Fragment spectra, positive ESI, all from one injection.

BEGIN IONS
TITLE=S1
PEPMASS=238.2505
238.252 100 C16H32N+ (precursor)
95.083 82 C7H11+
109.100 25 C8H13+
105.068 24
96.087 8
97.098 8
123.116 7 C9H15+
156.173 4 C10H22N+ loss of C6H10
124.117 4
111.114 4 C8H15+
END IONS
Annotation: Ion formula probably C16H32N+. Observed at 10.6 min.

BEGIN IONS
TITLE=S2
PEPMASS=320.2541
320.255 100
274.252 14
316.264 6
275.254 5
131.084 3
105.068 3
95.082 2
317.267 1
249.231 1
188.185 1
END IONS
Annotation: Ion formula C18H35NNaO2+; adduct and structure open. This ion alone may not settle the call. Observed at 10.6 min.

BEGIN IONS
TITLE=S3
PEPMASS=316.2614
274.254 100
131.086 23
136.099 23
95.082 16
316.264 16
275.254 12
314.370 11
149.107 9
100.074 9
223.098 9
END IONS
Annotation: No confident match or formula. Observed at 10.7 min.

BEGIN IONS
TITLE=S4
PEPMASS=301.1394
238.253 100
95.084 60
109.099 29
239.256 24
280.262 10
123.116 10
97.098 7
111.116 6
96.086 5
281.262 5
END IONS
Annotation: Ion formula probably C16H22NaO4+. Some main peaks are unassigned, so the spectrum may be mixed. Observed at 10.7 min.

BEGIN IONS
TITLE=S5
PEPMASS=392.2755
392.277 100 C21H39NNaO4+ (precursor)
279.193 16
207.034 6
119.083 4
320.256 3
223.061 3
149.043 3
280.197 3
321.261 3
107.085 3 C8H11+
END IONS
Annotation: Ion C21H39NNaO4+, likely [M+Na]+ of C21H39NO4; structure open. This ion alone may not settle the call. Observed at 10.7 min.

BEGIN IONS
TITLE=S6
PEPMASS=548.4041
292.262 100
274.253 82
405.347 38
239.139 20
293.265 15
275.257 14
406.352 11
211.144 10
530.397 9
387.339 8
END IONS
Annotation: Ranked ion formulas (unconfirmed): C31H54N3O5+ (93% of fragment height). Top candidate: [M+H]+ of C31H53N3O5. If C31H54N3O5+: fragment formulas: 387.339 C23H47O4+, 292.262 C19H34NO+, 274.253 C19H32N+. Observed at 10.8 min.

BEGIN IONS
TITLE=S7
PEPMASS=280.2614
95.084 100 C7H11+
238.252 67 C16H32N+ loss of C2H2O
109.100 55 C8H13+
280.263 21 C18H34NO+ (precursor)
123.116 16 C9H15+
97.100 16 C7H13+
239.256 11
96.087 7
110.103 6
137.131 5 C10H17+
END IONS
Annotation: Ion formula probably C18H34NO+. This scan alone may not settle the call. Observed at 10.8 min.

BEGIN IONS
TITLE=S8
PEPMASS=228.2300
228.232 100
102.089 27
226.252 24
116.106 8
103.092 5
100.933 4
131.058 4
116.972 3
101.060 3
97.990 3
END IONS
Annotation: Ion formula probably C14H30NO+. Observed at 10.9 min.

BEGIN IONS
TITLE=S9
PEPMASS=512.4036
256.263 100 C16H34NO+
238.254 54
369.347 34
239.137 30 C12H19N2O3+
308.257 24 C19H34NO2+
158.961 17
95.084 17 C7H11+
195.111 15 C10H15N2O2+
226.950 15
211.145 14 C16H19+
END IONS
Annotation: Ion formula probably C28H54N3O5+. Observed at 11.0 min.

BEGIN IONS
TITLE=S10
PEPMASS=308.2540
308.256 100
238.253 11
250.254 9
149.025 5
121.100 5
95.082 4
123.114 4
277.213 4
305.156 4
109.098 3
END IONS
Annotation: Ion formula probably C17H35NNaO2+. This ion alone may not settle the call. Observed at 11.0 min.

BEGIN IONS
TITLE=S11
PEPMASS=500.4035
244.263 100 C15H34NO+
226.252 94 C15H32N+
357.346 43
239.139 39
245.267 15
227.255 13
482.395 12 C27H52N3O4+ loss of H2O
211.144 9
358.350 8
195.112 8 C10H15N2O2+
END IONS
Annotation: Ion formula probably C27H54N3O5+. Observed at 11.1 min.

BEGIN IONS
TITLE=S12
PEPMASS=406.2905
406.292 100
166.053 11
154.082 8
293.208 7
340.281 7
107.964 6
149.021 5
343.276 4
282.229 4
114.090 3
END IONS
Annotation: Ion formula probably C22H41NNaO4+. This ion alone may not settle the call. Observed at 11.1 min.

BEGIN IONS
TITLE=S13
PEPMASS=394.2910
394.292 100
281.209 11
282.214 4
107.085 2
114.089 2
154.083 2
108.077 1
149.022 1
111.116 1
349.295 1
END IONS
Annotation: Ranked ion formulas (unconfirmed): C23H40NO4+ (62% of fragment height). If C23H40NO4+: assigned ions: 281.209 C17H29O3+, 154.083 C8H12NO2+, 149.022 C8H5O3+, 114.089 C6H12NO+, 111.116 C8H15+, 107.085 C8H11+. Observed at 11.1 min.

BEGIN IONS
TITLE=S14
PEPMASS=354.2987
132.100 100 C6H14NO2+
224.236 97 C15H30N+
97.099 33 C7H13+
95.083 30 C7H11+
194.116 25 C11H16NO2+
135.116 22 C10H15+
338.302 22
127.088 21
278.287 18
123.115 18 C9H15+
END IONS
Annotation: A weak lead: FA 15:1 amide of leucine, C21H39NO3, [M+H]+. Observed at 11.2 min.

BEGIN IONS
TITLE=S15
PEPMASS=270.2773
270.278 100 C17H36NO+ (precursor)
158.154 87 C9H20NO+
102.090 17 C5H12NO+
95.084 16 C7H11+
109.100 11 C8H13+
159.156 10
267.197 6
152.070 4
214.218 3
144.081 3
END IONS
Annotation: Ion C17H36NO+, likely [M+H]+ of C17H35NO; structure open. This scan alone may not settle the call. Observed at 11.2 min.
Structure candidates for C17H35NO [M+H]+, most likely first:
N-octylnonanamide, CCCCCCCCNC(=O)CCCCCCCC, p=0.10
N-dodecylpentanamide, CCCCCCCCCCCCNC(=O)CCCC, p=0.10
something else, p=0.80

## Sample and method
Organism: Xenorhabdus
Mass spectrometer: impact
Preparation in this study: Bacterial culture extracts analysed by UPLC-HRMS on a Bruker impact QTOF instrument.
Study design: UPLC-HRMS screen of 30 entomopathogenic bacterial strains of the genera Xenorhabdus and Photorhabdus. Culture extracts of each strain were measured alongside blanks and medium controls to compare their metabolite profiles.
Study: Xenorhabdus Photorhabdus GoetheUni
